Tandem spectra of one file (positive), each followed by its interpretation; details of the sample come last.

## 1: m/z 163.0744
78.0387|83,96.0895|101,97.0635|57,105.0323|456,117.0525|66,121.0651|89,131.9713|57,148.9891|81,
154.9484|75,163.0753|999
Ion formula probably C10H11O2+. This scan alone may not settle the call. tR 34 s.

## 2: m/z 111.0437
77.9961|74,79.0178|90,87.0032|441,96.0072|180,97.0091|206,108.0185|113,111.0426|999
Ion formula probably C6H7O2+. This scan alone may not settle the call. tR 37 s.

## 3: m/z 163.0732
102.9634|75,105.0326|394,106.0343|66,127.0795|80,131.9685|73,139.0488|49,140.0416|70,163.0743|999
Not annotated. tR 42 s.

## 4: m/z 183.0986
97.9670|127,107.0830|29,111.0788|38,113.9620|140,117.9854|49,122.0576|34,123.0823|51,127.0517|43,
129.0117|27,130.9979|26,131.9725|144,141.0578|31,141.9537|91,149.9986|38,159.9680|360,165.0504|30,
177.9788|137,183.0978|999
Likely inorganic or metal-containing ion. This scan alone may not settle the call. tR 48 s.

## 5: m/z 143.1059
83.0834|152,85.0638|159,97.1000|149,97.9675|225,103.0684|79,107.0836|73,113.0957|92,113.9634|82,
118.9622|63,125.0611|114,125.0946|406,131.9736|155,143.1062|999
C8H15O2+; most likely C8H14O2 as [M+H]+. No structure assigned. tR 50 s.

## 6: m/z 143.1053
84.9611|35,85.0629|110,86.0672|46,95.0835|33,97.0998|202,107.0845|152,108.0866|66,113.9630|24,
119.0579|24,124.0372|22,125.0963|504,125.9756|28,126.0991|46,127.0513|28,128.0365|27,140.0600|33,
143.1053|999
Mass differences fit 2 H2O to 107.0845, CH2O2 to 97.0998. Low-mass fragments fit 125.0963 C8H13O+. tR 51 s.

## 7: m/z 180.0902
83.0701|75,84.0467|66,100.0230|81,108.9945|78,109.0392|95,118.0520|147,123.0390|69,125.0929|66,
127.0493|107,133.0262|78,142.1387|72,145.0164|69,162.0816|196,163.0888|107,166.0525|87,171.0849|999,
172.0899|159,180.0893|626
Low-mass fragments fit 127.0493 C5H7N2O2+, 109.0392 C5H5N2O+. tR 55 s.

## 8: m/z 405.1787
143.1081|205,164.0457|119 <C9H8O3+•>,181.0480|246,199.0649|331,217.0788|446,218.0757|127,227.0570|175 <C13H9NO3+•>,235.0845|229 <C12H13NO4+•>,
236.0853|88,244.0282|83,245.0698|748 <C16H9N2O+>,246.0721|231,263.0818|999 <C16H11N2O2+>,264.0849|134,311.1059|78 <C22H15O2+ (C2H10N2O2 lost)>,337.1051|78,
359.1397|102 <C22H19N2O3+ (C2H6O lost)>,359.1695|100
Ion formula probably C24H25N2O4+. This scan alone may not settle the call. tR 56 s.

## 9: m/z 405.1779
105.0309|109,136.9304|78,163.0701|143 <C5H11N2O4+>,181.0571|113,199.0669|308,205.0783|73,217.0765|334 <C15H9N2+>,233.0645|92,
235.0825|71,242.0827|61,245.0692|999 <C16H9N2O+>,246.0595|94,263.0799|527 <C16H11N2O2+>,279.1214|61,297.0342|71,341.1723|94,
359.1701|264,361.1579|67
Ion formula probably C24H25N2O4+. This scan alone may not settle the call. tR 57 s.

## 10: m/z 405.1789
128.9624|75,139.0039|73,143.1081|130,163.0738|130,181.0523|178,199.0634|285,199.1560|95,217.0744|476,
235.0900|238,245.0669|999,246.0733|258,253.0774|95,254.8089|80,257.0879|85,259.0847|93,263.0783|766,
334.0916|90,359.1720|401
Ion formula probably C24H25N2O4+. This scan alone may not settle the call. tR 58 s.

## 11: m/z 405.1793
143.1104|144,163.0735|153,165.0812|74,181.0573|86,199.0619|294 <C12H9NO2+•>,208.1159|76,216.8562|81,217.0754|610 <C15H9N2+>,
227.1265|81 <C12H19O4+>,235.0555|81,235.0858|299 <C15H11N2O+>,245.0695|999 <C16H9N2O+>,263.0465|79,263.0780|647,316.0939|76,341.1691|81,
359.1806|209,405.1844|86 <precursor>
Ion formula probably C24H25N2O4+. This scan alone may not settle the call. tR 59 s.

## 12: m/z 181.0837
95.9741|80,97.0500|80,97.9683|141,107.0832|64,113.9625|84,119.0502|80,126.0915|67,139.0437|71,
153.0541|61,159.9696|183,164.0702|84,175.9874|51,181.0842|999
Likely inorganic or metal-containing ion. This scan alone may not settle the call. tR 64 s.

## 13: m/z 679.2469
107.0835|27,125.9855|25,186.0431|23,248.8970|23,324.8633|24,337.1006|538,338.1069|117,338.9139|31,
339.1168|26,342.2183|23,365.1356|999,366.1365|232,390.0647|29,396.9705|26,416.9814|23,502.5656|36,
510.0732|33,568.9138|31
Ion formula probably C35H35N8O5S+. This scan alone may not settle the call. tR 69 s.
Ranked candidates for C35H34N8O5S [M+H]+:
- 0.09 [C-]#[N+]C(=Cc1cc2c(s1)-c1ccc(N(C)CCOC(=O)NCc3ccc(COc4nc(N)nc5nc[nH]c45)cc3)cc1C2(C)C)C(=O)OC
- 0.04 COC(=O)C(C#N)=Cc1cc2c(s1)-c1ccc(N(C)CCOC(=O)NCc3ccc(COc4nc(N)nc5nc[nH]c45)cc3)cc1C2(C)C
- 0.87 other

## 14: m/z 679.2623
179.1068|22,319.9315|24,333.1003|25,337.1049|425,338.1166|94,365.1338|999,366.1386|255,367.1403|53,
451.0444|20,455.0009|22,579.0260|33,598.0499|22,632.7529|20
Tentative formulas, best first: C37H40N2NaO9+ (score 0.11, explains 70%). tR 71 s.

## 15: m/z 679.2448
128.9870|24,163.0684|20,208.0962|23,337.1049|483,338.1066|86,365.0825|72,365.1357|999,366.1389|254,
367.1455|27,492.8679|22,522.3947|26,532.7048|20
Ion formula probably C35H35N8O5S+. This scan alone may not settle the call. tR 72 s.
Ranked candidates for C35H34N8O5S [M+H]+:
- 0.10 [C-]#[N+]C(=Cc1cc2c(s1)-c1ccc(N(C)CCOC(=O)NCc3ccc(COc4nc(N)nc5nc[nH]c45)cc3)cc1C2(C)C)C(=O)OC
- 0.04 COC(=O)C(C#N)=Cc1cc2c(s1)-c1ccc(N(C)CCOC(=O)NCc3ccc(COc4nc(N)nc5nc[nH]c45)cc3)cc1C2(C)C
- 0.86 other

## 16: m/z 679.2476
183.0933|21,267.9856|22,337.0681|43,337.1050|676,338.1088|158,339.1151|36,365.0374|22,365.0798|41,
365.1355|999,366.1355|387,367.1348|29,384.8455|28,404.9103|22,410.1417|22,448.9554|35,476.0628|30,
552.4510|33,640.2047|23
Ion formula probably C35H35N8O5S+. This scan alone may not settle the call. tR 78 s.
Ranked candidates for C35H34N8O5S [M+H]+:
- 0.19 [C-]#[N+]C(=Cc1cc2c(s1)-c1ccc(N(C)CCOC(=O)NCc3ccc(COc4nc(N)nc5nc[nH]c45)cc3)cc1C2(C)C)C(=O)OC
- 0.07 COC(=O)C(C#N)=Cc1cc2c(s1)-c1ccc(N(C)CCOC(=O)NCc3ccc(COc4nc(N)nc5nc[nH]c45)cc3)cc1C2(C)C
- 0.74 other

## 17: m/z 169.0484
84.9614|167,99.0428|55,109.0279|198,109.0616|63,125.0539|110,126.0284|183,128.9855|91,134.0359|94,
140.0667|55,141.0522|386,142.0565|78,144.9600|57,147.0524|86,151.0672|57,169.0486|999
Composition C8H9O4+; not identified further. This scan alone may not settle the call. tR 87 s.

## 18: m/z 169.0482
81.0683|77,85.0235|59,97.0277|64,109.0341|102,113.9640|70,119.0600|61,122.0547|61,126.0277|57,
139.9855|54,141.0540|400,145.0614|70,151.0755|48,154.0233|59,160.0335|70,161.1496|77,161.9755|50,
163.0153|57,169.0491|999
Mass differences fit CO to 141.0540. tR 89 s.

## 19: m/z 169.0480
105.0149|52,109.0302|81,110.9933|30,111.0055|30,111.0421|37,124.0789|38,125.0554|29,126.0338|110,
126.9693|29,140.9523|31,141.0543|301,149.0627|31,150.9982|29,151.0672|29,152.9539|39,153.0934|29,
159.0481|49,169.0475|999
Ion formula probably C6H10NaO4+. This scan alone may not settle the call. tR 90 s.

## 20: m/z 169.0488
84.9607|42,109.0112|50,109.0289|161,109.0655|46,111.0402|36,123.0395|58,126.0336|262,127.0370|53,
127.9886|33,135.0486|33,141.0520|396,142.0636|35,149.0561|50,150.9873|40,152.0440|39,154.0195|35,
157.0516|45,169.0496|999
Composition C8H9O4+; not identified further. This scan alone may not settle the call. tR 92 s.

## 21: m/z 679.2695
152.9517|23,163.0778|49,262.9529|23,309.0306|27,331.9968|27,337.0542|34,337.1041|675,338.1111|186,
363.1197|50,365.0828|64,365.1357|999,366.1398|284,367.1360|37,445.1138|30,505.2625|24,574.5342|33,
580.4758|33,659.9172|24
Tentative formulas, best first: C32H43N2O14+ (score 0.09, explains 84%). tR 93 s.

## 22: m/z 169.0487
95.0847|12,99.0419|23,109.0250|30,109.0670|15,110.0700|15,110.9990|12,121.0370|10,124.0756|12,
125.0612|11,126.0296|121,127.0362|10,128.0289|10,137.0206|12,141.0535|333 <C7H9O3+ (CO lost)>,142.0590|14,151.0398|10,
151.0716|10,169.0481|999 <precursor>
C8H9O4+; most likely C8H8O4 as [M+H]+. No structure assigned. This scan alone may not settle the call. tR 100 s.
Ranked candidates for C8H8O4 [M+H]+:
- 0.30 2,6-Dimethoxyquinone, COC1=CC(=O)C=C(OC)C1=O
- 0.13 2,5-Dimethoxy-1,4-benzoquinone, COC1=CC(=O)C(OC)=CC1=O
- 0.08 4,5-dimethoxycyclohexa-3,5-diene-1,2-dione, COC1=CC(=O)C(=O)C=C1OC
- 0.04 3,5-dimethoxycyclohexa-3,5-diene-1,2-dione, COC1=CC(=O)C(=O)C(OC)=C1
- 0.45 other

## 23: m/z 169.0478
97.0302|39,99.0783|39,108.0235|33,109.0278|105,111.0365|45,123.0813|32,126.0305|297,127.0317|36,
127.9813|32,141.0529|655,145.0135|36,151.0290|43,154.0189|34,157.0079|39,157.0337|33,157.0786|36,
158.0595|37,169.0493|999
Mass differences fit CO to 141.0529, C2H4O2 to 109.0278. tR 101 s.

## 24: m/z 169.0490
81.0333|16,99.0790|13,109.0276|105 <C6H5O2+ (C2H4O2 lost)>,109.0687|11,110.0286|21,111.0056|13,111.0451|13,123.0796|21,
126.0307|28,127.0370|29,128.0385|24,140.1374|12,141.0535|442 <C7H9O3+ (CO lost)>,142.0552|12,147.0346|12,154.0233|24,
166.0537|18,169.0482|999 <precursor>
[M+H]+ of C8H8O4; best candidate, uncertain: 2,6-Dimethoxyquinone, COC1=CC(=O)C=C(OC)C1=O. Class: Organooxygen compounds. This scan alone may not settle the call. tR 105 s.
Ranked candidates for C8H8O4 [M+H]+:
- 0.67 2,6-Dimethoxyquinone, COC1=CC(=O)C=C(OC)C1=O
- 0.07 2,5-Dimethoxy-1,4-benzoquinone, COC1=CC(=O)C(OC)=CC1=O
- 0.03 3,5-dimethoxycyclohexa-3,5-diene-1,2-dione, COC1=CC(=O)C(=O)C(OC)=C1
- 0.03 4,5-dimethoxycyclohexa-3,5-diene-1,2-dione, COC1=CC(=O)C(=O)C=C1OC
- 0.20 other

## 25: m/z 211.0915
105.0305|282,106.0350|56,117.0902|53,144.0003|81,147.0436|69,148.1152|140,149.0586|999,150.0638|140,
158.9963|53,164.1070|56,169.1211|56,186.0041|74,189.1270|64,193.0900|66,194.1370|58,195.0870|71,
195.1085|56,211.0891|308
Low-mass fragments fit 164.1070 C10H14NO+. tR 106 s.

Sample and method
Organism or sample type: Homo sapiens
Instrument: maXis
Material: feces
Project: Danone fermentation study
Tags: fecal, fermentation, fermented foods
Repository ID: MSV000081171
